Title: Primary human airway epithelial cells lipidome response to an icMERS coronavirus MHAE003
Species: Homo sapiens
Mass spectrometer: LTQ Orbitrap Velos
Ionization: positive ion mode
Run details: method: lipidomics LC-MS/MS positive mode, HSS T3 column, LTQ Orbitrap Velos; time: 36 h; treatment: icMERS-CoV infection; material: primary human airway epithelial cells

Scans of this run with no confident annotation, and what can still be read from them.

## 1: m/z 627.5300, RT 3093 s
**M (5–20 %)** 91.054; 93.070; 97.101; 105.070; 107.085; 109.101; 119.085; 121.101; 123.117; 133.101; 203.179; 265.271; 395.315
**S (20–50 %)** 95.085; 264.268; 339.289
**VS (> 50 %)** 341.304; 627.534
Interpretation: Tentative composition C41H71O4+.
Annotated peaks: 91.054: C7H7+ | 93.070: C7H9+ | 95.085: C7H11+ | 97.101: C7H13+ | 105.070: C8H9+ | 107.085: C8H11+ | 109.101: C8H13+ | 119.085: C9H11+ | 121.101: C9H13+ | 123.117: C9H15+ | 133.101: C10H13+ | 203.179: C15H23+ | 339.289: C21H39O3+ | 341.304: C21H41O3+ | 395.315: C24H43O4+ | 627.534: precursor

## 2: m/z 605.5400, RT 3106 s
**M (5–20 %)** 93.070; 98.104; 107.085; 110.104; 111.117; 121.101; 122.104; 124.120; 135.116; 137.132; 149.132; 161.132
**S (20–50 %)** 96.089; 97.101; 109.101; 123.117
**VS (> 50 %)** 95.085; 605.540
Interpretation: Fragments with one fitting formula: 161.132 C12H17+, 149.132 C11H17+, 137.132 C10H17+, 135.116 C10H15+, 123.117 C9H15+, 121.101 C9H13+, 111.117 C8H15+, 109.101 C8H13+, 107.085 C8H11+, 97.101 C7H13+, 95.085 C7H11+, 93.070 C7H9+.

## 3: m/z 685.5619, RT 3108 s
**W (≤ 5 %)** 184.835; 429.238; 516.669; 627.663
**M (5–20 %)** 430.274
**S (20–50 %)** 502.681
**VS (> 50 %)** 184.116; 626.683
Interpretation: Likely inorganic or metal-containing ion. Estimated probability 0.80.

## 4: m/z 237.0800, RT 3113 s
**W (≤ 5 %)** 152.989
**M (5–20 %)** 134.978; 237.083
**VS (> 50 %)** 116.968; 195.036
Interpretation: Reads as calcium adduct ion (CaC8H21O3S+). Estimated probability 0.93.

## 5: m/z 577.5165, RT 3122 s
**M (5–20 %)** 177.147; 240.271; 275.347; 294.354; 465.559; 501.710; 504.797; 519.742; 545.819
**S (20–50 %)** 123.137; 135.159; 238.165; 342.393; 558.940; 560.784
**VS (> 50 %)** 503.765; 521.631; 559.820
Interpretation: Composition C37H69O4+; not identified further. A better scan would help confirm this.

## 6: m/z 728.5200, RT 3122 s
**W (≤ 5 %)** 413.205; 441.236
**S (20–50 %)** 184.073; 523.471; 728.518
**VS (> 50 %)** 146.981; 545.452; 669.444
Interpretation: C38H76NNaO8P+; most likely C38H76NO8P as [M+Na]+. No structure assigned. Estimated probability 0.90.
Annotated peaks: 146.981: C2H5NaO4P+ | 669.444: C35H67NaO8P+ | 728.518: precursor

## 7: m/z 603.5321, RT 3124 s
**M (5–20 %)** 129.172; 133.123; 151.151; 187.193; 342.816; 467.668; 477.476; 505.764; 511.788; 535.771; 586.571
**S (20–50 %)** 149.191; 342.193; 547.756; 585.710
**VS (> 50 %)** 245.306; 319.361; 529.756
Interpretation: Tentative composition C39H71O4+.

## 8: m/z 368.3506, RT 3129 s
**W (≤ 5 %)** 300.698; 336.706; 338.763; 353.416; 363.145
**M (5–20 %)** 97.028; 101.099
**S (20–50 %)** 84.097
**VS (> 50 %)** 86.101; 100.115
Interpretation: Tentative composition C23H46NO2+. Much of the strong signal is not assigned to this ion.

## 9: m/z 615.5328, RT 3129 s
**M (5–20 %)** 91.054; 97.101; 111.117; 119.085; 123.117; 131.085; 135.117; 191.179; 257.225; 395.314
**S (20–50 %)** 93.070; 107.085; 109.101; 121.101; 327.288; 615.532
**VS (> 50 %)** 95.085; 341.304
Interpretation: Tentative composition C40H71O4+. Estimated probability 0.87.
Annotated peaks: 91.054: C7H7+ | 93.070: C7H9+ | 95.085: C7H11+ | 97.101: C7H13+ | 107.085: C8H11+ | 109.101: C8H13+ | 111.117: C8H15+ | 119.085: C9H11+ | 121.101: C9H13+ | 123.117: C9H15+ | 131.085: C10H11+ | 135.117: C10H15+ | 191.179: C14H23+ | 257.225: C19H29+ | 327.288: C20H39O3+ | 341.304: C21H41O3+ | 395.314: C24H43O4+ | 615.532: precursor

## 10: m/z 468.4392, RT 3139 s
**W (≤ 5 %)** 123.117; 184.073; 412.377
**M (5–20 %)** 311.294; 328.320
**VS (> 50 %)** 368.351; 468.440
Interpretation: [M+H]+ of C29H57NO3; probably CCCCCCCCCCCCCCCCCC(=O)OCCN1C(C)(C)CC(O)CC1(C)C or a near isomer. Estimated probability 0.74.
Annotated peaks: 311.294: C20H39O2+ | 328.320: C20H42NO2+ | 368.351: C23H46NO2+ | 412.377: C25H50NO3+ | 468.440: precursor
Chance of each structure for C29H57NO3 [M+H]+: 74% CCCCCCCCCCCCCCCCCC(=O)OCCN1C(C)(C)CC(O)CC1(C)C | 26% something else

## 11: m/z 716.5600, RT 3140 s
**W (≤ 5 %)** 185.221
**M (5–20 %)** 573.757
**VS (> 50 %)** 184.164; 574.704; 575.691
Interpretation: Tentative composition C40H79NO7P+. A better scan would help confirm this. Much of the strong signal is not assigned to this ion.

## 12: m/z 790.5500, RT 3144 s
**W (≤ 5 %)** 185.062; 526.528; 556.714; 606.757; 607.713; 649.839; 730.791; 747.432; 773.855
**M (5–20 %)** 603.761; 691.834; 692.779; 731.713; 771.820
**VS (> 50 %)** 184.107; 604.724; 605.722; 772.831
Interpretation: Tentative composition C42H79NO10P+. The selected precursor is its M+2 isotope peak.

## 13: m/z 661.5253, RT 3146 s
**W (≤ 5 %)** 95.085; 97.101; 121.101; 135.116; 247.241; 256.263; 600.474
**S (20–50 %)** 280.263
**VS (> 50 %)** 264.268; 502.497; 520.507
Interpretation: Probably PE-Cer 34:1;O2, C36H73N2O6P, as [M+H]+. Estimated probability 0.83.
Annotated peaks: 264.268: C18H34N+ | 280.263: C18H34NO+ | 502.497: C34H64NO+ | 520.507: C34H66NO2+

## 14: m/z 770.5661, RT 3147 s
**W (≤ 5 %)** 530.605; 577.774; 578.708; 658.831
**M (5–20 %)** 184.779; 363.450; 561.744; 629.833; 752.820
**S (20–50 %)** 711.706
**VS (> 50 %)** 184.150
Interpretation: Tentative composition C43H81NO8P+. Much of the strong signal is not assigned to this ion.

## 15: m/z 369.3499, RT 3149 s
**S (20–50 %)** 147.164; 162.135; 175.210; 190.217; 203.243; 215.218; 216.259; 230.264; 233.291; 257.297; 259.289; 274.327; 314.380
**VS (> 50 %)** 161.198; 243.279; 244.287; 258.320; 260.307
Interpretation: Tentative composition C27H45+. A better scan would help confirm this. Much of the strong signal is not assigned to this ion.

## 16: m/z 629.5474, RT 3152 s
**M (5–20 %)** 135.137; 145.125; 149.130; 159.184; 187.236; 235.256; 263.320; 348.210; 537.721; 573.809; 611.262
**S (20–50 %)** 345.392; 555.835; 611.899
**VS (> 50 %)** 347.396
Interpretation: Tentative composition C41H73O4+.

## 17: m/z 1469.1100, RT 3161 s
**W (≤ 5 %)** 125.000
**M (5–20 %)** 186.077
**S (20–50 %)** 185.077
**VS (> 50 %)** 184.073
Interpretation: Tentative composition C80H160NO17P2+. Estimated probability 0.50.
Annotated peaks: 125.000: C2H6O4P+ | 184.073: C5H15NO4P+

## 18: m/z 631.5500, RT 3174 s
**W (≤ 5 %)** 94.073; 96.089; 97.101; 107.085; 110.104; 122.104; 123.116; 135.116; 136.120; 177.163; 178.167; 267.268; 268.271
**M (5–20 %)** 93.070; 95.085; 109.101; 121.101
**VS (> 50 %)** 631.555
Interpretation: Fragments with one fitting formula: 135.116 C10H15+, 123.116 C9H15+, 121.101 C9H13+, 109.101 C8H13+, 107.085 C8H11+, 97.101 C7H13+, 95.085 C7H11+, 93.070 C7H9+.

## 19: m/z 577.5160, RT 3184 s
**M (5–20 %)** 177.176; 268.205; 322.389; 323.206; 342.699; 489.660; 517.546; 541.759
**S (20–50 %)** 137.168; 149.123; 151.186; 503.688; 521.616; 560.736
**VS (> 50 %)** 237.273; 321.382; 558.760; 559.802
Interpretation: Composition C37H69O4+; not identified further. A better scan would help confirm this.

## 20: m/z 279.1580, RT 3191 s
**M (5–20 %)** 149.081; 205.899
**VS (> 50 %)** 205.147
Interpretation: Tentative composition C16H23O4+. Much of the strong signal is not assigned to this ion.

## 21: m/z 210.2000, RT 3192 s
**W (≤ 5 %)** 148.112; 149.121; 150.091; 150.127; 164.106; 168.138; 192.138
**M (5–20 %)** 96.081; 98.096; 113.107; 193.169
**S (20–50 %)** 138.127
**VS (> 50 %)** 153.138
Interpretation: No confident match or formula.

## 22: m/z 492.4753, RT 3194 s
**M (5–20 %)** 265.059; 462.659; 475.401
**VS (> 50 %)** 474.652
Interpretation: Composition C32H62NO2+; not identified further. A better scan would help confirm this. Much of the strong signal is not assigned to this ion.

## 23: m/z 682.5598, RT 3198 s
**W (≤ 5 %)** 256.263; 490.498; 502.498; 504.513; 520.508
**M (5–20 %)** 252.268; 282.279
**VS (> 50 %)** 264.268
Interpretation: A weak lead: HexCer 34:1;O2, C40H77NO8, [M+H-H2O]+. Estimated probability 0.60.
Annotated peaks: 252.268: C17H34N+ | 264.268: C18H34N+ | 282.279: C18H36NO+ | 504.513: C34H66NO+ | 520.508: C34H66NO2+

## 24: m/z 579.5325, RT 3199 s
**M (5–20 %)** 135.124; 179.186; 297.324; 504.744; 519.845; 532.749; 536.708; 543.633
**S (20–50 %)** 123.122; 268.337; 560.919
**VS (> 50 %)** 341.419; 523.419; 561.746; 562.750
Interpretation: Composition C37H71O4+; not identified further. A better scan would help confirm this.

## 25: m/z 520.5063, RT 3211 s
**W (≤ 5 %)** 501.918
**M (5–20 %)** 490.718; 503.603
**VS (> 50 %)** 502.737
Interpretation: Tentative composition C34H66NO2+. Much of the strong signal is not assigned to this ion.
